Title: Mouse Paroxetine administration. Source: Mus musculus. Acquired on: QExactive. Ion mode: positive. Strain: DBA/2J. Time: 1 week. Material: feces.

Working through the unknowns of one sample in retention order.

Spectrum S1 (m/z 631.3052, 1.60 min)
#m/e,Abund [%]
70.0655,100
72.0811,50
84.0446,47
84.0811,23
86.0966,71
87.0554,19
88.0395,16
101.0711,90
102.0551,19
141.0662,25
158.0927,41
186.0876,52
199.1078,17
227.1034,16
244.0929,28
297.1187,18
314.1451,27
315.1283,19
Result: Small ions: 101.0711 C4H9N2O+, 86.0966 C5H12N+, 84.0446 C4H6NO+, 72.0811 C4H10N+, 70.0655 C4H8N+.

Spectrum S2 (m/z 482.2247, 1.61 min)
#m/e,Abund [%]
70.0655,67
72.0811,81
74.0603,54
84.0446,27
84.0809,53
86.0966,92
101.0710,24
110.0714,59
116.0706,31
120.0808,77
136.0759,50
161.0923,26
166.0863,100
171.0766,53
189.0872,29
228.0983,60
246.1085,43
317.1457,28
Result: Small ions: 110.0714 C5H8N3+, 86.0966 C5H12N+, 74.0603 C3H8NO+, 72.0811 C4H10N+, 70.0655 C4H8N+. Tentative formulas, best first: C21H32N5O8+ 0.10.

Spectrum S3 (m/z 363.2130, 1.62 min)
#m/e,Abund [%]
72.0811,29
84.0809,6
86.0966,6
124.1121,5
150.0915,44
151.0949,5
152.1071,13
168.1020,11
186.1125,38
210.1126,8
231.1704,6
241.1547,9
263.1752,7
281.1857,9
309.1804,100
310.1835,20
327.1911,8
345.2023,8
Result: Precursor loses 3 H2O to 309.1804. Fragment formulas: 309.1804 C16H25N2O4+, 186.1125 C9H16NO3+, 150.0915 C9H12NO+, 72.0811 C4H10N+. Likely formula C16H30N2O7 ([M+H]+, ion C16H31N2O7+).

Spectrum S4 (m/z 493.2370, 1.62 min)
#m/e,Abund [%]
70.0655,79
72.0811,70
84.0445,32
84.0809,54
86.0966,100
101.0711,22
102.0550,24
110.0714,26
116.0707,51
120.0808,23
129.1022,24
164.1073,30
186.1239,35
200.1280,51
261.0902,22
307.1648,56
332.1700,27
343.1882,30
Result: Small ions: 116.0707 C5H10NO2+, 86.0966 C5H12N+, 84.0809 C5H10N+, 72.0811 C4H10N+, 70.0655 C4H8N+.

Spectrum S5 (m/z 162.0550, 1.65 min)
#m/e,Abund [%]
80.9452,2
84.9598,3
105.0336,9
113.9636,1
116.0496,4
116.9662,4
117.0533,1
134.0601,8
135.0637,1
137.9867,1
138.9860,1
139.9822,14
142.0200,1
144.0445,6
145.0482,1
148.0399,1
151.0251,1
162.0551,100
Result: Precursor loses H2O to 144.0445, CO to 134.0601, CH2O2 to 116.0496. Likely formula C9H7NO2 ([M+H]+, ion C9H8NO2+).
Possible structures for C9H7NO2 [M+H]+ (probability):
  2,4-Quinolinediol, Oc1cc(O)c2ccccc2n1, p=13%
  2,3-dihydroisoquinoline-1,4-dione, O=C1CNC(=O)c2ccccc21, p=4%
  quinoline-2,6-diol, Oc1ccc2nc(O)ccc2c1, p=3%
  1,2-dihydroisoquinoline-3,4-dione, O=C1NCc2ccccc2C1=O, p=3%
  not listed, p=77%

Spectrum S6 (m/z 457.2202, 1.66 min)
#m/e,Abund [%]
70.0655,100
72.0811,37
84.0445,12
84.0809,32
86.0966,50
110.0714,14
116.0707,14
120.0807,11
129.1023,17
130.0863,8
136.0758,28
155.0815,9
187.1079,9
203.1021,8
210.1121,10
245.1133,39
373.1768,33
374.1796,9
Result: Small ions: 136.0758 C8H10NO+, 86.0966 C5H12N+, 84.0809 C5H10N+, 72.0811 C4H10N+, 70.0655 C4H8N+.

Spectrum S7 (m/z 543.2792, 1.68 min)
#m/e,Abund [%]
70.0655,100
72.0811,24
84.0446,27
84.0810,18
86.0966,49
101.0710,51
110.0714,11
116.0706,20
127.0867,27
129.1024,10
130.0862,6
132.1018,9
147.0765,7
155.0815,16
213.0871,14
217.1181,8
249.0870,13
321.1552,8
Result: Best ion formula, uncertain: C23H39N6O9+. This scan alone may not settle the call.

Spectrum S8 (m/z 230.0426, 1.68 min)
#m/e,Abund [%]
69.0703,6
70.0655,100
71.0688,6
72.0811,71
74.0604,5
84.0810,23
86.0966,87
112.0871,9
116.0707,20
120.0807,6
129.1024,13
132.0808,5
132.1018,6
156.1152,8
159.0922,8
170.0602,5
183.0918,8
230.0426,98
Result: Best ion formula, uncertain: C10H9NNaO4+. Another ion of the same compound would help confirm this.

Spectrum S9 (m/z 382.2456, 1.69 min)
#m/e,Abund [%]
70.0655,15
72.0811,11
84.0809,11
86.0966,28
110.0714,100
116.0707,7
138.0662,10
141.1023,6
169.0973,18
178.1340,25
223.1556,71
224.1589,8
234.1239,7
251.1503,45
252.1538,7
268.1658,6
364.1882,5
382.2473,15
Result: Tentatively CCC(C)C(NC(=O)C(Cc1cnc[nH]1)NC(=O)C(N)CC(C)C)C(=O)O or a related isomer (C18H31N5O4, [M+H]+).

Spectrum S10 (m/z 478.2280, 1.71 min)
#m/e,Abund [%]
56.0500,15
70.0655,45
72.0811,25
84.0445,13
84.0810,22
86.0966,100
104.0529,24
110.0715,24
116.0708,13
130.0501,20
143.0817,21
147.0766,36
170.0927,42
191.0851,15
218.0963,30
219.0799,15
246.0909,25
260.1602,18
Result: Small ions: 147.0766 C5H11N2O3+, 86.0966 C5H12N+, 84.0810 C5H10N+, 72.0811 C4H10N+, 70.0655 C4H8N+.

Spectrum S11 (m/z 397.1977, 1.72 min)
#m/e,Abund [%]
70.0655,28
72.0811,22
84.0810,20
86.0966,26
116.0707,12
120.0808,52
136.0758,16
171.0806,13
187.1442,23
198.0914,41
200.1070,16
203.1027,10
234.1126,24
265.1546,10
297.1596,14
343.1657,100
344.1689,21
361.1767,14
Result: Precursor loses 2 H2O to 361.1767, 3 H2O to 343.1657, C5H8O4 to 265.1546. Likely formula C19H28N2O7 ([M+H]+, ion C19H29N2O7+). This scan alone may not settle the call.

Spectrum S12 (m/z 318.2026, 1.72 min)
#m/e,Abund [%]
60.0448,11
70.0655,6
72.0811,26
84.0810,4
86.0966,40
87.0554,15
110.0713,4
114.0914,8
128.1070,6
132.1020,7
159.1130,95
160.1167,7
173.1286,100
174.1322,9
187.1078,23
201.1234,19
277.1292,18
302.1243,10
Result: Tentatively Ser-Val-Leu, CC(C)CC(NC(=O)C(NC(=O)C(N)CO)C(C)C)C(=O)O or a related isomer (C14H27N3O5, [M+H]+).
Possible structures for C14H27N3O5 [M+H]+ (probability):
  Ser-Val-Ile, CCC(C)C(NC(=O)C(NC(=O)C(N)CO)C(C)C)C(=O)O, p=20%
  Ser-Val-Leu, CC(C)CC(NC(=O)C(NC(=O)C(N)CO)C(C)C)C(=O)O, p=15%
  Ser-Leu-Val, CC(C)CC(NC(=O)C(N)CO)C(=O)NC(C(=O)O)C(C)C, p=7%
  not listed, p=58%

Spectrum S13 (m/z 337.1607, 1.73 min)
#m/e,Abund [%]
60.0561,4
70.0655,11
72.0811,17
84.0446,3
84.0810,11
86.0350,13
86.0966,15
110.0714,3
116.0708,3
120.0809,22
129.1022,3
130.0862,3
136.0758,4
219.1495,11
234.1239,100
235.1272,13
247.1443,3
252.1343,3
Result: Likely metal adduct ion.

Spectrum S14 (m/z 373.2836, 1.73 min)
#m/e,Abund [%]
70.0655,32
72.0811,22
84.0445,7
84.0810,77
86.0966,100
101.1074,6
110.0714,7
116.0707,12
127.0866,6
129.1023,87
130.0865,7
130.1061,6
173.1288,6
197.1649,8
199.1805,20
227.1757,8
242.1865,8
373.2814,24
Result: Small ions: 129.1023 C6H13N2O+, 86.0966 C5H12N+, 84.0810 C5H10N+, 72.0811 C4H10N+, 70.0655 C4H8N+. Tentative formulas, best first: C23H37N2O2+ 0.15.

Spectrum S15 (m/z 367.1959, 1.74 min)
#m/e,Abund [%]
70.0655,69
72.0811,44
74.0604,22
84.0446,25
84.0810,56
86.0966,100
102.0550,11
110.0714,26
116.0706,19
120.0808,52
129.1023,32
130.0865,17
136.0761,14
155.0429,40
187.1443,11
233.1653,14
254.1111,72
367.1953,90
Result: Fragment formulas: 254.1111 C9H17N3NaO4+, 86.0966 C5H12N+. Likely formula C15H28N4O5 ([M+Na]+, ion C15H28N4NaO5+).

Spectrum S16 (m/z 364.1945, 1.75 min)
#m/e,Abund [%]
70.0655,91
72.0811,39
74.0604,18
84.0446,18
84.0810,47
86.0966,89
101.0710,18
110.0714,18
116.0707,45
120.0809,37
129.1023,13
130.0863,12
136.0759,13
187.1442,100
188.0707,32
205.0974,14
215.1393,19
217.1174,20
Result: Small ions: 116.0707 C5H10NO2+, 86.0966 C5H12N+, 84.0810 C5H10N+, 72.0811 C4H10N+, 70.0655 C4H8N+.

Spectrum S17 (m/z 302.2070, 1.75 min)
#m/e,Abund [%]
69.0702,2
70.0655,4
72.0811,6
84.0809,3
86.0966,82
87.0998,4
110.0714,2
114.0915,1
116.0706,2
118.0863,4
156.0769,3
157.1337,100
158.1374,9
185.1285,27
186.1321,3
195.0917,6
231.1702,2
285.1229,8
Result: Tentatively Ala-Ile-Val, CCC(C)C(NC(=O)C(C)N)C(=O)NC(C(=O)O)C(C)C or a related isomer (C14H27N3O4, [M+H]+).
Possible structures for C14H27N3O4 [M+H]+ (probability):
  Ala-Ile-Val, CCC(C)C(NC(=O)C(C)N)C(=O)NC(C(=O)O)C(C)C, p=58%
  Ala-Leu-Val, CC(C)CC(NC(=O)C(C)N)C(=O)NC(C(=O)O)C(C)C, p=6%
  not listed, p=36%

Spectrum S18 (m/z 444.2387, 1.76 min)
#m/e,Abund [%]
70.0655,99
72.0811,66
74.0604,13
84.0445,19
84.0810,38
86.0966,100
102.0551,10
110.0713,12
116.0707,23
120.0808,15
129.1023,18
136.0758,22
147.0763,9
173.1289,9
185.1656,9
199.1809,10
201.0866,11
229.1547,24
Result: Small ions: 116.0707 C5H10NO2+, 86.0966 C5H12N+, 84.0810 C5H10N+, 72.0811 C4H10N+, 70.0655 C4H8N+.

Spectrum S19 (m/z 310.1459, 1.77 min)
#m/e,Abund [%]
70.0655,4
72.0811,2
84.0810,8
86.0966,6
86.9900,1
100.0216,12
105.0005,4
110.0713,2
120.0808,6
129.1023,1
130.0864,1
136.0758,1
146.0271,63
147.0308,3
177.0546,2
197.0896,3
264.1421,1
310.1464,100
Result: Tentative formulas, best first: C16H24NO3S+ 0.66. The first would be C16H23NO3S as [M+H]+. If C16H24NO3S+: main product ions: 146.0271 C5H8NO2S+, 100.0216 C4H6NS+, 86.0966 C5H12N+, 84.0810 C5H10N+.

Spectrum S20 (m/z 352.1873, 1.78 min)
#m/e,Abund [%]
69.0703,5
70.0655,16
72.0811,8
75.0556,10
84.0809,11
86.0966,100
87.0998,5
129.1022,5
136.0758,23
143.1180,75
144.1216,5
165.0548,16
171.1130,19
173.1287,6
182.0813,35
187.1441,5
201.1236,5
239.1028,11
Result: Assigned ions: 182.0813 C9H12NO3+, 143.1180 C7H15N2O+, 136.0758 C8H10NO+, 86.0966 C5H12N+. Tentatively Gly-Ile-Tyr, CCC(C)C(NC(=O)CN)C(=O)NC(Cc1ccc(O)cc1)C(=O)O or a related isomer (C17H25N3O5, [M+H]+).
Possible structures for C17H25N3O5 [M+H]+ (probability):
  Gly-Leu-Tyr, CC(C)CC(NC(=O)CN)C(=O)NC(Cc1ccc(O)cc1)C(=O)O, p=7%
  Gly-Ile-Tyr, CCC(C)C(NC(=O)CN)C(=O)NC(Cc1ccc(O)cc1)C(=O)O, p=6%
  Ile-Gly-Tyr, CCC(C)C(N)C(=O)NCC(=O)NC(Cc1ccc(O)cc1)C(=O)O, p=6%
  Leu-Gly-Tyr, CC(C)CC(N)C(=O)NCC(=O)NC(Cc1ccc(O)cc1)C(=O)O, p=5%
  not listed, p=76%

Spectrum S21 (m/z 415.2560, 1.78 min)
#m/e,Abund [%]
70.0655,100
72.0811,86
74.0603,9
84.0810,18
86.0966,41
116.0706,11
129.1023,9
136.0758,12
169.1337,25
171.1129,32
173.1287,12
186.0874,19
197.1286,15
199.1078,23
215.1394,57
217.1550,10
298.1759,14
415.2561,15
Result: Likely formula C19H34N4O6 ([M+H]+, ion C19H35N4O6+). This scan alone may not settle the call.

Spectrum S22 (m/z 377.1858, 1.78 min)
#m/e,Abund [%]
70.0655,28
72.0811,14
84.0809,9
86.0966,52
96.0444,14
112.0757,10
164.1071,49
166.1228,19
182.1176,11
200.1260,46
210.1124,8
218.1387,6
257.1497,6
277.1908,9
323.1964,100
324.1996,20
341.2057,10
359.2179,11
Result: Likely formula C15H28N4O5S ([M+H]+, ion C15H29N4O5S+). This scan alone may not settle the call.

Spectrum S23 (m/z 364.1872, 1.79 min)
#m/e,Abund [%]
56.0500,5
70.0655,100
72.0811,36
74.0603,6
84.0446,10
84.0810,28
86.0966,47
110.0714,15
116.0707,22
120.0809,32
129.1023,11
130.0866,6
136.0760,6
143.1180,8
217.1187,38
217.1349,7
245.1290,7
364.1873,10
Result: Tentatively Thr-Pro-Phe, CC(O)C(N)C(=O)N1CCCC1C(=O)NC(Cc1ccccc1)C(=O)O or a related isomer (C18H25N3O5, [M+H]+). This scan alone may not settle the call.
Possible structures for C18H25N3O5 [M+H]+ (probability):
  Thr-Pro-Phe, CC(O)C(N)C(=O)N1CCCC1C(=O)NC(Cc1ccccc1)C(=O)O, p=66%
  not listed, p=34%

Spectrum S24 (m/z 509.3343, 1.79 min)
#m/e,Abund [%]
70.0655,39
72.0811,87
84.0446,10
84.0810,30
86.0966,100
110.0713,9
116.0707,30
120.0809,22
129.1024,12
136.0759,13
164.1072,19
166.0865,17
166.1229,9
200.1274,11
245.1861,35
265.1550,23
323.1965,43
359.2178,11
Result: Best ion formula, uncertain: C26H45N4O6+.

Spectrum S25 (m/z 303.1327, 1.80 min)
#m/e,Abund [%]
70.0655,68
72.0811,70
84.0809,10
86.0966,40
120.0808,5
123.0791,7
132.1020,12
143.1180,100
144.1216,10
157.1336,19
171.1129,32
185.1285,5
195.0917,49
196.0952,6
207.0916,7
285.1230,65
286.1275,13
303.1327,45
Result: Precursor loses H2O to 285.1230. The ion is C16H19N2O4+.
